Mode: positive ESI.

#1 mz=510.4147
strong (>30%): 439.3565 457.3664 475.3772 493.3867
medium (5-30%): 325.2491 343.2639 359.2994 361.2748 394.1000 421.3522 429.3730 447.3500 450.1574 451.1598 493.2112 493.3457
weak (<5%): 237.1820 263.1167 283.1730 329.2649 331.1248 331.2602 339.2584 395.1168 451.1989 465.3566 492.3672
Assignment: Mass differences fit H2O + NH3 to 475.3772. Formula candidates: C30H56NO5+ (score 0.90, explains 55%). The first would be C30H52O5 as [M+NH4]+. RT 59 s.

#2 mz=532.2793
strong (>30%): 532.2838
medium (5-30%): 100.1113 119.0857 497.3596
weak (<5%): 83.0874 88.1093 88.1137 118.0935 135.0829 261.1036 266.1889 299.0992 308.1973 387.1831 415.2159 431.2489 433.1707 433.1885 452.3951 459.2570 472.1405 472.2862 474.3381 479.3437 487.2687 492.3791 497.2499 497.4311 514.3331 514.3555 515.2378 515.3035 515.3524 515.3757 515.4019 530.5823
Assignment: By mass alone: 119.0857 C9H11+, 100.1113 C6H14N+. RT 59 s.

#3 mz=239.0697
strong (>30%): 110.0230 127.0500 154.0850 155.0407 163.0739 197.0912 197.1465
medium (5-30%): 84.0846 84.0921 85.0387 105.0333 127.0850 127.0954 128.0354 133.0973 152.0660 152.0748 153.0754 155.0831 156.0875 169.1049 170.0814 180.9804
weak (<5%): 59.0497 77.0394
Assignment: Best ion formula, uncertain: C15H11O3+. This spectrum alone may not be enough to confirm it. RT 60 s.

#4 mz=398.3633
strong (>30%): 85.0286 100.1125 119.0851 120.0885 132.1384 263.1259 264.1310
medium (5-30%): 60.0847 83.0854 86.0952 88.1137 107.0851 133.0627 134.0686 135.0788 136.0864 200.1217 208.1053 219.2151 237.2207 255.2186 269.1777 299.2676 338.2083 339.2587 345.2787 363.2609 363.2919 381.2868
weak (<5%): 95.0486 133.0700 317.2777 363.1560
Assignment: Best ion formula, uncertain: C24H48NO3+. RT 61 s.

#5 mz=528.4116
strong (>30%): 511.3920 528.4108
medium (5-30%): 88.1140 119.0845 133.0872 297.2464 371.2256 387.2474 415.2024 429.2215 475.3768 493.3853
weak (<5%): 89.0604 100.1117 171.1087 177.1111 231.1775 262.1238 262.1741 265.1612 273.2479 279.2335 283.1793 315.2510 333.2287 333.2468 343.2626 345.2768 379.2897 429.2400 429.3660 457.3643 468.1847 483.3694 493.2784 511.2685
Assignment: The ion is C26H58NO9+. A better scan would help confirm this. RT 62 s.

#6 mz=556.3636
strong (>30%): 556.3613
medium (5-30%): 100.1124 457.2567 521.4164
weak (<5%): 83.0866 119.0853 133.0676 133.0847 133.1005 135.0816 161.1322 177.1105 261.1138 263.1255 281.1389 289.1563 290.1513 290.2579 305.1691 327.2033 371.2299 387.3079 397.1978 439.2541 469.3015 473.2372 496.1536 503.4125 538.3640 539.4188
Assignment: Best ion formula, uncertain: C33H50NO6+. This spectrum alone may not be enough to confirm it. RT 62 s.
Ranked candidates for C33H49NO6 [M+H]+: 0.23 Tyr-DCA, CC(CCC(=O)NC(Cc1ccc(O)cc1)C(=O)O)C1CCC2C3CCC4CC(O)CCC4(C)C3CC(O)C12C | 0.04 Tyr-CDCA, CC(CCC(=O)NC(Cc1ccc(O)cc1)C(=O)O)C1CCC2C3C(O)CC4CC(O)CCC4(C)C3CCC12C | 0.73 something else

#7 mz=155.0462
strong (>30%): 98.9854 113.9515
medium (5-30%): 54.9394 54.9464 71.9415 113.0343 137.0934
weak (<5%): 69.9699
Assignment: Reads as inorganic or metal-containing ion. May be an in-source fragment. RT 62 s.

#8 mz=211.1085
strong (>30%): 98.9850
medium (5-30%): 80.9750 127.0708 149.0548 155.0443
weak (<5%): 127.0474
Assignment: C8H20O4P+; most likely C8H19O4P as [M+H]+. No structure assigned. Likely class: Organic phosphoric acids and derivatives. A better scan would help confirm this. RT 63 s.
Ranked candidates for C8H19O4P [M+H]+: 0.12 Di-n-butyl phosphate, CCCCOP(=O)(O)OCCCC | 0.88 something else

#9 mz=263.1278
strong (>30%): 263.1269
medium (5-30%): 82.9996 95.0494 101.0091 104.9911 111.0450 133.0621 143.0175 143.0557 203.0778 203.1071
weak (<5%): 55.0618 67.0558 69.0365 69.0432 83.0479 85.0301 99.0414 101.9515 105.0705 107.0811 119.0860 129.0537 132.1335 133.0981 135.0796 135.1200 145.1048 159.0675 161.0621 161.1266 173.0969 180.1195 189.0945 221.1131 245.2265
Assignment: Mass differences fit C2H4O2 to 203.1071. The ion is C15H19O4+. RT 63 s.

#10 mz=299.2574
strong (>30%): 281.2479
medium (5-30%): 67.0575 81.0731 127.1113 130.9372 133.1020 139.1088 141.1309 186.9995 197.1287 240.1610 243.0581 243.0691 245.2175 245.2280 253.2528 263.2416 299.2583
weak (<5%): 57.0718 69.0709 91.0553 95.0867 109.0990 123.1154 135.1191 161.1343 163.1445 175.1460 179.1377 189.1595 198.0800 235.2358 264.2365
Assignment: Mass differences fit H2O to 281.2479. The ion is C18H35O3+. A better scan would help confirm this. RT 63 s.
Ranked candidates for C18H34O3 [M+H]+: 0.23 FA 18:1+1O, CCCCCCCCC1OC1CCCCCCCC(=O)O | 0.14 10-Oxooctadecanoic acid, CCCCCCCCC(=O)CCCCCCCCC(=O)O | 0.03 4-Oxooctadecanoic acid, CCCCCCCCCCCCCCC(=O)CCC(=O)O | 0.60 something else

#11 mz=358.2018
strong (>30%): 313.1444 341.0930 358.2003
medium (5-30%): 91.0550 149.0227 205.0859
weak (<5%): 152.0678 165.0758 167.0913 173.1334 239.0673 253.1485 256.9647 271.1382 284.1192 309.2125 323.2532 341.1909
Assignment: Mass differences fit C2H7N to 313.1444. By mass alone: 173.1334 C13H17+, 91.0550 C7H7+. Often a marker: 91.0550 (benzyl or tropylium); isomers are possible. RT 63 s.

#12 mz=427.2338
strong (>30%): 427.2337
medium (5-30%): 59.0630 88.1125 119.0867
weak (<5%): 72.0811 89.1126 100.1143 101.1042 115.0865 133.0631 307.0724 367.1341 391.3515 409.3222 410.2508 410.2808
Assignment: By mass alone: 119.0867 C9H11+, 115.0865 C5H11N2O+, 88.1125 C5H14N+, 72.0811 C4H10N+. RT 64 s.

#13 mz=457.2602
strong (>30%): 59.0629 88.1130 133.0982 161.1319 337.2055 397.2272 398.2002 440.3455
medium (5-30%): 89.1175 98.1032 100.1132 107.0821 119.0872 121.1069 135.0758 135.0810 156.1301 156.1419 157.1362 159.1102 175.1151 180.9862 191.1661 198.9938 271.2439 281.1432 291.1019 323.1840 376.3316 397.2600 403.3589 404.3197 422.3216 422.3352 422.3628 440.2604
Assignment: Best ion formula, uncertain: C25H34FN4O3+. A better scan would help confirm this. RT 64 s.

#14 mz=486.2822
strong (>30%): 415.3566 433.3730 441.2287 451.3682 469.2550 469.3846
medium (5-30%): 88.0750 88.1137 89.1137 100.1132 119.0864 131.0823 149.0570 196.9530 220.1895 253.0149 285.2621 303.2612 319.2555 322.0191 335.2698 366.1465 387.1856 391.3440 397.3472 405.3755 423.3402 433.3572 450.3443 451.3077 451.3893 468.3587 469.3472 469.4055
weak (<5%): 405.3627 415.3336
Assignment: Mass differences fit NH3 to 469.2550. By mass alone: 119.0864 C9H11+, 100.1132 C6H14N+, 88.0750 C4H10NO+. RT 64 s.

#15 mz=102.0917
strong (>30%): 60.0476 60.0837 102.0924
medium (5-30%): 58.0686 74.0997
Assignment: Best ion formula, uncertain: C5H12NO+. RT 65 s.

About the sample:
Organism or sample type: Homo sapiens
Method: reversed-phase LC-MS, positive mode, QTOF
Clinical group: scleroderma, low risk of PAH
Material: plasma
Treatment: rest
Title: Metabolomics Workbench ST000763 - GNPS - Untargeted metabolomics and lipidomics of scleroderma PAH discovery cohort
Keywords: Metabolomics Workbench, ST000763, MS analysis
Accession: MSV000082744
